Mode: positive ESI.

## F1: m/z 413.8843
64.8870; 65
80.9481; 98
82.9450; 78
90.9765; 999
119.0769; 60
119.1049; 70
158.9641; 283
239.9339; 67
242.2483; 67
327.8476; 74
Likely inorganic or metal-containing ion. Estimated probability 0.80. tR 709 s.

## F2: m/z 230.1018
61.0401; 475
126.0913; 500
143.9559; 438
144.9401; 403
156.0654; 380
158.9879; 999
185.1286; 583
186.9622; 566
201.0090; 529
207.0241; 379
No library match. No confident formula. Low-mass fragments fit 156.0654 C7H10NO3+, 126.0913 C7H12NO+. tR 746 s.

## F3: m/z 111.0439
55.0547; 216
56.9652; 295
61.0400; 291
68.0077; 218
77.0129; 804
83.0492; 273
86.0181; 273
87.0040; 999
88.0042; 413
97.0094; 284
C6H7O2+; most likely C6H6O2 as [M+H]+. No structure assigned. Some main peaks are unassigned, so the spectrum may be mixed. tR 750 s.

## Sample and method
Organism: Homo sapiens
Mass spectrometer: Q Exactive
Method: C18 RP-UHPLC, positive mode, Q Exactive
Clinical group: type 1 diabetes, overweight
Material: urine
Dataset: IIN - Seed Urine Data
Accession: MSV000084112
